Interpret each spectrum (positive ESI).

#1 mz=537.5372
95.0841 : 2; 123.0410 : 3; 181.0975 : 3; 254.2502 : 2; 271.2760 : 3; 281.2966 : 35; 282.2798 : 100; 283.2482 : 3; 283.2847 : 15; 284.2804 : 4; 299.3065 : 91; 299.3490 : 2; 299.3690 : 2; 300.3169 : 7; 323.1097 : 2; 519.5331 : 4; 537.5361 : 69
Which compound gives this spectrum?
[M+H]+ of C34H68N2O2; a weak lead is N-[2-(hexadecanoylamino)ethyl]hexadecanamide, CCCCCCCCCCCCCCCC(=O)NCCNC(=O)CCCCCCCCCCCCCCC or something close to it. Likely class: Fatty Acyls. (p = 0.65). Eluted at 446 s.
Peak formulas, by exact mass: m/z 537.5361 precursor; m/z 299.3065 C18H39N2O+; m/z 282.2798 C18H36NO+; m/z 281.2966 C18H37N2+
Chance of each structure for C34H68N2O2 [M+H]+: N-[2-(hexadecanoylamino)ethyl]hexadecanamide, CCCCCCCCCCCCCCCC(=O)NCCNC(=O)CCCCCCCCCCCCCCC (0.65); other (0.35)

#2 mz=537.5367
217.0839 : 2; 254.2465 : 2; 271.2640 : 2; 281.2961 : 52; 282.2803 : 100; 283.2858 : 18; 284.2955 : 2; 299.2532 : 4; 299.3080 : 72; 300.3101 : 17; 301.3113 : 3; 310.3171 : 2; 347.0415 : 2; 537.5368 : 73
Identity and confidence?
[M+H]+ of C34H68N2O2; a weak lead is N-[2-(hexadecanoylamino)ethyl]hexadecanamide, CCCCCCCCCCCCCCCC(=O)NCCNC(=O)CCCCCCCCCCCCCCC or something close to it. Likely class: Fatty Acyls. (p = 0.66). Eluted at 447 s.
Peak formulas, by exact mass: m/z 537.5368 precursor; m/z 282.2803 C18H36NO+; m/z 281.2961 C18H37N2+
Chance of each structure for C34H68N2O2 [M+H]+: N-[2-(hexadecanoylamino)ethyl]hexadecanamide, CCCCCCCCCCCCCCCC(=O)NCCNC(=O)CCCCCCCCCCCCCCC (0.66); other (0.34)

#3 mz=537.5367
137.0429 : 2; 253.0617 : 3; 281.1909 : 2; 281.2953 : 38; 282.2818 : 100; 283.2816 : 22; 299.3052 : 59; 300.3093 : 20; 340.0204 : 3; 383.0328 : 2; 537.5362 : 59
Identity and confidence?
The ion is C34H69N2O2+. This scan alone may not settle the call. Eluted at 447 s.

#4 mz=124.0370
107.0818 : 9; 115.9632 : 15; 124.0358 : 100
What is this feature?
Ion formula probably C4H7NNaO2+. This scan alone may not settle the call. Eluted at 457 s.

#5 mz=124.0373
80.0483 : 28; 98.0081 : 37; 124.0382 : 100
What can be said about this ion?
Ion formula probably C4H7NNaO2+. This scan alone may not settle the call. Eluted at 460 s.

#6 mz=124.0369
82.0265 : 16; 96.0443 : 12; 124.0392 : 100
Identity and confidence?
Ion formula probably C4H7NNaO2+. This scan alone may not settle the call. (p = 0.74). Eluted at 462 s.
Peak formulas, by exact mass: m/z 82.0265 C2H5NNaO+ (C2H2O lost)

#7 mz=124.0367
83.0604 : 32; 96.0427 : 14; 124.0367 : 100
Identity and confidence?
Ion formula probably C4H7NNaO2+. This scan alone may not settle the call. Eluted at 467 s.

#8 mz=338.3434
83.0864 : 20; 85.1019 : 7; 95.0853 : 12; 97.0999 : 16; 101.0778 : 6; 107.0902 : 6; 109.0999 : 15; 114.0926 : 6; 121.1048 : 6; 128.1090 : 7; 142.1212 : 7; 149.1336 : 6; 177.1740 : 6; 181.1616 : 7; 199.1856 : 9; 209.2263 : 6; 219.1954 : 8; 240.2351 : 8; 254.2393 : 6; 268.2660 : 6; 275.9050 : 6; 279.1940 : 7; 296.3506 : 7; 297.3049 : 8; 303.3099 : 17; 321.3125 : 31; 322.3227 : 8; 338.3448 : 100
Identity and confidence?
By mass alone: 95.0853 C7H11+, 85.1019 C6H13+, 83.0864 C6H11+. Formula: undetermined. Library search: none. Eluted at 468 s.

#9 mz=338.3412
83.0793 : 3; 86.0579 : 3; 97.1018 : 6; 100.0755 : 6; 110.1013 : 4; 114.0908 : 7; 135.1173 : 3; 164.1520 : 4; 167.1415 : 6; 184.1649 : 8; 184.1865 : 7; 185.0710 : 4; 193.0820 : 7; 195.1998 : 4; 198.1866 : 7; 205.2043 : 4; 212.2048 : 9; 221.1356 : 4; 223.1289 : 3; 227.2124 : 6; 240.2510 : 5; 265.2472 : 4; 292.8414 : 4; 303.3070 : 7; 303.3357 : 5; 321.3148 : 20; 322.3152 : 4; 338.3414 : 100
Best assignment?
Tentatively the lipid FA 22:1 amide (C22H43NO, [M+H]+). Eluted at 470 s.

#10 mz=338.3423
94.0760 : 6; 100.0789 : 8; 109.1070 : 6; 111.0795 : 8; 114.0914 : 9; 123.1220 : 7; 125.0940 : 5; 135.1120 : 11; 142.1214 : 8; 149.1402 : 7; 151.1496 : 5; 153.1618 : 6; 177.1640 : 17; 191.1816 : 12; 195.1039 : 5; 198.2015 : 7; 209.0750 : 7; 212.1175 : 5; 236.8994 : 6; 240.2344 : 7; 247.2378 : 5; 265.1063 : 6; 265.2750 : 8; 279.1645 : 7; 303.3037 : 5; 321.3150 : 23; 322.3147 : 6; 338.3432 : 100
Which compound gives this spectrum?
Ion formula probably C22H44NO+. Eluted at 470 s.

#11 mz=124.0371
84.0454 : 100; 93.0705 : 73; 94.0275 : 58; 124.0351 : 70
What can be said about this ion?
Ion formula probably C4H7NNaO2+. This scan alone may not settle the call. Eluted at 470 s.

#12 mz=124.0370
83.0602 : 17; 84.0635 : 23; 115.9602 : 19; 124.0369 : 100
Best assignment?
Ion formula probably C4H7NNaO2+. This scan alone may not settle the call. Eluted at 479 s.

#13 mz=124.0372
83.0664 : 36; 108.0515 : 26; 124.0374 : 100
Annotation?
Ion formula probably C4H7NNaO2+. This scan alone may not settle the call. Eluted at 479 s.

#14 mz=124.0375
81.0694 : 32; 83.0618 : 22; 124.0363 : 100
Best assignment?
Ion formula probably C4H7NNaO2+. This scan alone may not settle the call. Eluted at 481 s.

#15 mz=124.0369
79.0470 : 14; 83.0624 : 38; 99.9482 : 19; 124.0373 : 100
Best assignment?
Ion formula probably C4H7NNaO2+. This scan alone may not settle the call. Eluted at 483 s.

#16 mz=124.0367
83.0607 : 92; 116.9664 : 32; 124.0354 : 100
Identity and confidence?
Ion formula probably C4H7NNaO2+. This scan alone may not settle the call. Eluted at 487 s.

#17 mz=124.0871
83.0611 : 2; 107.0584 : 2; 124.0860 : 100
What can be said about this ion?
The ion is C6H10N3+. Eluted at 502 s.

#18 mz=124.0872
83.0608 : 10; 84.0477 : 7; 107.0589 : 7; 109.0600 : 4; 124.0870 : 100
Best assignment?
The ion is C6H10N3+. This scan alone may not settle the call. Eluted at 506 s.

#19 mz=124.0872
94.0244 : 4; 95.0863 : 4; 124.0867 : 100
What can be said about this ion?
The ion is C6H10N3+. This scan alone may not settle the call. Eluted at 507 s.
